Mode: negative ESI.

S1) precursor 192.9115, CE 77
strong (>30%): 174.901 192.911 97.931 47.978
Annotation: Reads as inorganic or metal-containing ion. (p = 0.80). Observed at 1095 s.

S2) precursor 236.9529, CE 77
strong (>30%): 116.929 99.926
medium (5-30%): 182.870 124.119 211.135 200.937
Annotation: Reads as inorganic or metal-containing ion. (p = 0.80). Observed at 1094 s.

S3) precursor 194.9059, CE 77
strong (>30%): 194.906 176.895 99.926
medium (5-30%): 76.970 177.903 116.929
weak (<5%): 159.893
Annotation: Reads as inorganic or metal-containing ion. (p = 0.80). Observed at 1098 s.

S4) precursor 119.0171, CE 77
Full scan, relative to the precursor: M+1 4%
strong (>30%): 119.017 [C4H7O2S- (precursor)] 76.970 [CHO2S- (loss of C3H6)]
medium (5-30%): 60.975 [CHOS- (loss of C3H6O)] 101.007 [C4H5OS- (loss of H2O)] 59.967 63.904
weak (<5%): 86.102
Annotation: Ion formula probably C4H7O2S-. (p = 0.51). Observed at 1097 s.

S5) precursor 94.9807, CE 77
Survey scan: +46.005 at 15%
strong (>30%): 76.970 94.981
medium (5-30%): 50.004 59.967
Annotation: Reads as inorganic or metal-containing ion. (p = 0.80). Observed at 1095 s.

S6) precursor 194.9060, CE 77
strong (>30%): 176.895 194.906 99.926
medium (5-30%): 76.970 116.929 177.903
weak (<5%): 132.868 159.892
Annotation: Reads as inorganic or metal-containing ion. (p = 0.80). Observed at 1095 s.

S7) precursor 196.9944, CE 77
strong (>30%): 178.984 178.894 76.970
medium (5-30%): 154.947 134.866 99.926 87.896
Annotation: Reads as inorganic or metal-containing ion. (p = 0.80). Observed at 1093 s.

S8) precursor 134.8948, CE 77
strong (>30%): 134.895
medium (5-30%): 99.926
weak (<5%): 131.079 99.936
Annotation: Reads as inorganic or metal-containing ion. A better scan would help confirm this. (p = 0.78) The spectrum may be mixed. Observed at 1097 s.

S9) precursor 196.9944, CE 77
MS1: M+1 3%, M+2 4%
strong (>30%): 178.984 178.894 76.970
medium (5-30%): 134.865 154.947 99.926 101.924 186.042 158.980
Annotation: Reads as inorganic or metal-containing ion. (p = 0.80). Observed at 1097 s.

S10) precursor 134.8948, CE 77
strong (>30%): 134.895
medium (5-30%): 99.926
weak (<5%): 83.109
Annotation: Reads as inorganic or metal-containing ion. A better scan would help confirm this. (p = 0.78). Observed at 1093 s.

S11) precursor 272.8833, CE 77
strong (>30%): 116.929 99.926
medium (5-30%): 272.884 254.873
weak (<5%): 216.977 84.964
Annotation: Reads as inorganic or metal-containing ion. A better scan would help confirm this. (p = 0.78). Observed at 1097 s.

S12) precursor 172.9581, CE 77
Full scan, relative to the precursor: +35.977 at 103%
strong (>30%): 154.948 [C2H3O4S2- (loss of H2O)]
medium (5-30%): 76.970 [CHO2S- (loss of CH4O3S)] 172.958 [C2H5O5S2- (precursor)]
weak (<5%): 161.804
Annotation: Ion formula probably C2H5O5S2-. A better scan would help confirm this. (p = 0.77). Observed at 1096 s.

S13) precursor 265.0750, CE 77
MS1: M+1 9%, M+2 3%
strong (>30%): 59.014 [C2H3O2-]
medium (5-30%): 89.951 247.215
Annotation: Ion formula probably C10H17O6S-. (p = 0.62). Observed at 1095 s.

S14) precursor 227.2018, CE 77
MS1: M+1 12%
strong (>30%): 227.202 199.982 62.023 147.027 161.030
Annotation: Composition C14H27O2-; not identified further. Some main peaks are unassigned, so the spectrum may be mixed. Observed at 1095 s.

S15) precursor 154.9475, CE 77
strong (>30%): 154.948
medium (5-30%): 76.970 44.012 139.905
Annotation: Ion formula probably C2H3O4S2-. A better scan would help confirm this. The spectrum may be mixed. Observed at 1095 s.

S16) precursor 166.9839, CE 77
strong (>30%): 148.974 [C4H5O2S2- (loss of H2O)] 166.984 [C4H7O3S2- (precursor)]
medium (5-30%): 76.970 [CHO2S- (loss of C3H6OS)] 146.115
Annotation: Ion formula probably C4H7O3S2-. A better scan would help confirm this. (p = 0.87). Observed at 1095 s.
Candidates for C4H8O3S2 [M-H]-, with the chance of each: 2,3-bis(sulfanyl)oxolane-2,4-diol, OC1COC(O)(S)C1S (5%); CSS(=O)(=O)C=CCO (in silico) (4%); 2-hydroxy-2-(2-sulfanylethylsulfanyl)acetic acid, O=C(O)C(O)SCCS (3%); not listed (88%)

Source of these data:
Sample origin: Escherichia coli
Acquired on: Thermo Orbitrap Exploris 240
Time: 2 h
Material: bacterial cell pellet
Treatment: untreated growth control
Strain: clinical isolate
Sample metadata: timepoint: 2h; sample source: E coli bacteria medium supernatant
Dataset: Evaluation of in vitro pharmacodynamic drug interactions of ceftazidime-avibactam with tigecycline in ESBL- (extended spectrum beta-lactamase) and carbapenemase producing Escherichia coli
